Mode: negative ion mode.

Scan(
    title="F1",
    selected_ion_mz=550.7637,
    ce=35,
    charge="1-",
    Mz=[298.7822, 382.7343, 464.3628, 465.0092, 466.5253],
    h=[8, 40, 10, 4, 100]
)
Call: Likely inorganic or metal-containing ion. It comes off at 11.6 min.

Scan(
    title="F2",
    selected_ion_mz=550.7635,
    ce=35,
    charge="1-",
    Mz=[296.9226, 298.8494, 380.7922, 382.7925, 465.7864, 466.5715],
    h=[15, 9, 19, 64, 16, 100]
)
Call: Likely inorganic or metal-containing ion. It comes off at 11.6 min.

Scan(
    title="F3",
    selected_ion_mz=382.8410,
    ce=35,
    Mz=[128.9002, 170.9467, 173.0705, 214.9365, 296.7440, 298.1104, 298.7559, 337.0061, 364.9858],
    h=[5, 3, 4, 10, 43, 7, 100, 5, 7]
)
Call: Likely inorganic or metal-containing ion. It comes off at 11.7 min.

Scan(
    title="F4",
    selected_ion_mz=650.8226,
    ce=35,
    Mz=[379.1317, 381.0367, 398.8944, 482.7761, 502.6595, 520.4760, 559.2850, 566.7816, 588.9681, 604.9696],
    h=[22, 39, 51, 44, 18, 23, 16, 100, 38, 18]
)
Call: Likely inorganic or metal-containing ion. It comes off at 11.7 min.

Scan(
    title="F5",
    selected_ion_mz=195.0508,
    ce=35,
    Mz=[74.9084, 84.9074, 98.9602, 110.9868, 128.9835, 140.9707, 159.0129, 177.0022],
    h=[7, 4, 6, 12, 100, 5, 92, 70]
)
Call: Tentative composition C6H11O7-. Much of the strong signal is not assigned to this ion. The spectrum may be mixed. It comes off at 11.8 min.

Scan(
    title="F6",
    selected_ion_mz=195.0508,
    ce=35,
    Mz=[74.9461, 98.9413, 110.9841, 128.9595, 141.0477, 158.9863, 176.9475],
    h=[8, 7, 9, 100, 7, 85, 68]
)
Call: Tentative composition C6H11O7-. Much of the strong signal is not assigned to this ion. The spectrum may be mixed. It comes off at 11.9 min.

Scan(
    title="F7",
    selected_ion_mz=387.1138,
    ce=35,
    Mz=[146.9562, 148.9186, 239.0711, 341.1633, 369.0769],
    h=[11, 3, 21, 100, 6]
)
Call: Tentative composition C13H23O13-. Much of the strong signal is not assigned to this ion. It comes off at 11.9 min.

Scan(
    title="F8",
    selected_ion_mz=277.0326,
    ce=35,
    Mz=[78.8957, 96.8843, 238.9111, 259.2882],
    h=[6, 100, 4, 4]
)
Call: Likely inorganic or metal-containing ion. It comes off at 12.0 min.

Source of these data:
Listed for the study as a whole: Petroselinum crispum, blank sample
Instrument: LTQ-FT (Thermo Fisher Scientific)
Sample: treatment: cultivation shelf grown, 15N labeled; tissue: shoot; organism: Petroselinum crispum; cultivar: Paramount
Data set: LC-MS analysis of parsley
